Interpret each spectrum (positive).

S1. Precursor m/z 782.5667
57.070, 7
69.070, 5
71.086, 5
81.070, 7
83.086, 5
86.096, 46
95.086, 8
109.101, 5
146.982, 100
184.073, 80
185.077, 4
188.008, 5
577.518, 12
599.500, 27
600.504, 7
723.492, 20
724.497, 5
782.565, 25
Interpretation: Ion C42H82NNaO8P+, likely [M+Na]+ of C42H82NO8P; structure open. Likely class: Glycerophospholipids. Estimated probability 0.73. RT = 8.5 min.
Assigned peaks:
57.070: C4H9+
69.070: C5H9+
71.086: C5H11+
81.070: C6H9+
83.086: C6H11+
86.096: C5H12N+
95.086: C7H11+
109.101: C8H13+
146.982: C2H5NaO4P+
188.008: C4H8NNaO4P+
599.500: C37H68NaO4+
723.492: C39H73NaO8P+
782.565: C42H82NNaO8P+ (precursor)

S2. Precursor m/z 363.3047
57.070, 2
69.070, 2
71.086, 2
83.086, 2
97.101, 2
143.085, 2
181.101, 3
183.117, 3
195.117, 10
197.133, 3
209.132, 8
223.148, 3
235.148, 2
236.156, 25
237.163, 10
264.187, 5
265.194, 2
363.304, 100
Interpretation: Best ion formula, uncertain: C27H39+. Estimated probability 0.87. RT = 8.6 min.
Assigned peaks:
57.070: C4H9+
69.070: C5H9+
71.086: C5H11+
83.086: C6H11+
97.101: C7H13+
143.085: C11H11+
181.101: C14H13+
183.117: C14H15+
195.117: C15H15+
197.133: C15H17+
209.132: C16H17+
223.148: C17H19+
235.148: C18H19+
236.156: C18H20+•
264.187: C20H24+•
363.304: C27H39+ (precursor)

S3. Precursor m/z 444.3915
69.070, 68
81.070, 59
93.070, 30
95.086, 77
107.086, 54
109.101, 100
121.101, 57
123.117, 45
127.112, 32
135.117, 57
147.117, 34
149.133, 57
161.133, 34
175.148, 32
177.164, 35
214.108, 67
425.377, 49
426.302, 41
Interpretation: Low-mass fragments fit 161.133 C12H17+, 149.133 C11H17+, 147.117 C11H15+, 135.117 C10H15+, 127.112 C8H15O+, 123.117 C9H15+, 121.101 C9H13+, 109.101 C8H13+, 107.086 C8H11+, 95.086 C7H11+, 93.070 C7H9+, 81.070 C6H9+, 69.070 C5H9+. RT = 8.6 min

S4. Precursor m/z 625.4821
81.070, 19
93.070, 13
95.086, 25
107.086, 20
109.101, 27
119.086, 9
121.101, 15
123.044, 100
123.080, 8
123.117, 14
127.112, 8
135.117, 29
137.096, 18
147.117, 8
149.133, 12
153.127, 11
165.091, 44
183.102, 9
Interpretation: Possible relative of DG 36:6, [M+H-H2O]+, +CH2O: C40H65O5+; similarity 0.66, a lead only. Ranked ion formulas (unconfirmed): C40H65O5+ 0.76. Assuming C40H65O5+: assigned ions: 183.102 C10H15O3+, 165.091 C10H13O2+, 153.127 C10H17O+, 149.133 C11H17+, 147.117 C11H15+, 137.096 C9H13O+, 135.117 C10H15+, 127.112 C8H15O+, 123.117 C9H15+, 123.080 C8H11O+, 123.044 C7H7O2+, 121.101 C9H13+, 119.086 C9H11+, 109.101 C8H13+, 107.086 C8H11+, 95.086 C7H11+, 93.070 C7H9+, 81.070 C6H9+. RT = 8.6 min

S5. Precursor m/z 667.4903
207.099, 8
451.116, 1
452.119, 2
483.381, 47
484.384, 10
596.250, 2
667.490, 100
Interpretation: Best ion formula, uncertain: C40H68NaO6+. Estimated probability 0.67. RT = 8.6 min.
Assigned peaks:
207.099: C10H16NaO3+
483.381: C30H52NaO3+
667.490: C40H68NaO6+ (precursor)

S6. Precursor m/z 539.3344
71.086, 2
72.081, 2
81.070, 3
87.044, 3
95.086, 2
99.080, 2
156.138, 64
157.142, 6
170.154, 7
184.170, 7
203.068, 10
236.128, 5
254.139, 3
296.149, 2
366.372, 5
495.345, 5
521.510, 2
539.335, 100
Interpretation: Low-mass fragments fit 170.154 C10H20NO+, 156.138 C9H18NO+. RT = 8.7 min

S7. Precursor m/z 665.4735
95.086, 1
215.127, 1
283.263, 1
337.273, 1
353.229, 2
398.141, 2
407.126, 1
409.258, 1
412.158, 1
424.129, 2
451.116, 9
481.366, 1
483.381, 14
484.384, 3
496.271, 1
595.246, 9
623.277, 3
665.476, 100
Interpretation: Low-mass fragments fit 95.086 C7H11+. RT = 8.9 min

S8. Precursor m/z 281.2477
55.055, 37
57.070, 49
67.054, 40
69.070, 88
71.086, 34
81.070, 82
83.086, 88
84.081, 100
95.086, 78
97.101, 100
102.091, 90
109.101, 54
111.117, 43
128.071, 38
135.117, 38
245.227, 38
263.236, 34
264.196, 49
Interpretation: Losses from the precursor: H2O to 263.236, 2 H2O to 245.227. Low-mass fragments fit 135.117 C10H15+, 111.117 C8H15+, 109.101 C8H13+, 97.101 C7H13+, 95.086 C7H11+, 83.086 C6H11+, 81.070 C6H9+, 71.086 C5H11+, 69.070 C5H9+, 67.054 C5H7+, 57.070 C4H9+, 55.055 C4H7+. RT = 9.2 min

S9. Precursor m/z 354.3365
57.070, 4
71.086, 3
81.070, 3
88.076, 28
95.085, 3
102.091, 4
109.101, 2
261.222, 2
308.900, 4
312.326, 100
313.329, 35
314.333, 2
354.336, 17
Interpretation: Ion C22H44NO2+, likely [M+H]+ of C22H43NO2; structure open. Estimated probability 0.72. RT = 9.2 min.
Assigned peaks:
88.076: C4H10NO+
312.326: C20H42NO+
354.336: C22H44NO2+ (precursor)

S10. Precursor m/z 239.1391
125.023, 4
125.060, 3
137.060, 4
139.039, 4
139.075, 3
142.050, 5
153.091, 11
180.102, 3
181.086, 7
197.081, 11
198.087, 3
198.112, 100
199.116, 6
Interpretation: Best ion formula, uncertain: C12H19N2O3+. Estimated probability 0.87. RT = 9.3 min.
Assigned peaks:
125.023: C6H5O3+
142.050: C6H8NO3+
153.091: C9H13O2+
181.086: C10H13O3+
198.112: C10H16NO3+

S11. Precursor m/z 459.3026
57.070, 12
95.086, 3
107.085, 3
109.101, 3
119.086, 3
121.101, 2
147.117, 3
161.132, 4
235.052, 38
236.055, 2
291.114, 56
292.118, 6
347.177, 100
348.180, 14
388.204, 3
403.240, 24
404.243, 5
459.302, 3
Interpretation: Ion C28H44O3P+, likely [M+H]+ of C28H43O3P; structure open. Likely class: Benzene and substituted derivatives. Estimated probability 0.89. RT = 9.4 min.
Chance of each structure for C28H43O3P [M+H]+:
bis(2,4-ditert-butylphenyl) hydrogen phosphite, CC(C)(C)c1ccc(OP(O)Oc2ccc(C(C)(C)C)cc2C(C)(C)C)c(C(C)(C)C)c1: 0.49
bis(3,5-ditert-butylphenyl) hydrogen phosphite, CC(C)(C)c1cc(OP(O)Oc2cc(C(C)(C)C)cc(C(C)(C)C)c2)cc(C(C)(C)C)c1: 0.03
bis(3,4-ditert-butylphenyl) hydrogen phosphite, CC(C)(C)c1ccc(OP(O)Oc2ccc(C(C)(C)C)c(C(C)(C)C)c2)cc1C(C)(C)C: 0.03
not listed: 0.45
Assigned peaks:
57.070: C4H9+
161.132: C12H17+
235.052: C12H12O3P+
291.114: C16H20O3P+
347.177: C20H28O3P+
403.240: C24H36O3P+
459.302: C28H44O3P+ (precursor)

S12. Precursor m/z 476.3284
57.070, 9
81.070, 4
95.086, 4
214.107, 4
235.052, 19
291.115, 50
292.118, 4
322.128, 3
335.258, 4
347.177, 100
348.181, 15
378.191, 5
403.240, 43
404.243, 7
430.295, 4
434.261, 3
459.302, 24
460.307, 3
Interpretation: [M+NH4]+ of C28H43O3P; best candidate, uncertain: bis(2,4-ditert-butylphenyl) hydrogen phosphite, CC(C)(C)c1ccc(OP(O)Oc2ccc(C(C)(C)C)cc2C(C)(C)C)c(C(C)(C)C)c1. Likely class: Benzene and substituted derivatives. Estimated probability 0.58. RT = 9.4 min.
Chance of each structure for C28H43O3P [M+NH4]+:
bis(2,4-ditert-butylphenyl) hydrogen phosphite, CC(C)(C)c1ccc(OP(O)Oc2ccc(C(C)(C)C)cc2C(C)(C)C)c(C(C)(C)C)c1: 0.58
not listed: 0.42
Assigned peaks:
57.070: C4H9+
95.086: C7H11+
235.052: C12H12O3P+
291.115: C16H20O3P+
347.177: C20H28O3P+
403.240: C24H36O3P+
459.302: C28H44O3P+

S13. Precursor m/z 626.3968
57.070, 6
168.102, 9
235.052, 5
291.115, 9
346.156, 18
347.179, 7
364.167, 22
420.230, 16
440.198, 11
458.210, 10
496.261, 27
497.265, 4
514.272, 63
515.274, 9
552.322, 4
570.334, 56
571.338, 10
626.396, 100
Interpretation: Losses from the precursor: C4H8 to 570.334. Low-mass fragments fit 57.070 C4H9+. RT = 9.4 min

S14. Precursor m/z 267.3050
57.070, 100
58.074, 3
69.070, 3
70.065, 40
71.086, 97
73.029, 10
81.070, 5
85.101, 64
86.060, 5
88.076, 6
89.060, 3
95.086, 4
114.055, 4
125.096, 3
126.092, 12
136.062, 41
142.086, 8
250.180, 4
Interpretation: Low-mass fragments fit 85.101 C6H13+, 71.086 C5H11+, 57.070 C4H9+. RT = 9.6 min

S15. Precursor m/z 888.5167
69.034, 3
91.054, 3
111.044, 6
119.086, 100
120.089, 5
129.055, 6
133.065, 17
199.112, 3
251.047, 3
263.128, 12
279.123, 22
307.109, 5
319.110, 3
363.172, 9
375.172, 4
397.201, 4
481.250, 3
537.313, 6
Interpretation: Low-mass fragments fit 129.055 C6H9O3+, 119.086 C9H11+, 111.044 C6H7O2+. RT = 10.0 min

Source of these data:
Species: Alternaria
MS platform: Q Exactive
Preparation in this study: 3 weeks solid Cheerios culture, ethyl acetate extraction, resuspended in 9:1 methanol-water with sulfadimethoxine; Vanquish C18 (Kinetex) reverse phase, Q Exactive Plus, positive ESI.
Time: 3 weeks
Extract: ethyl acetate
Material: fungal culture extract
Method: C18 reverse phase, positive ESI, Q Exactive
Title: Chemical and Genetic Fungal Diversity
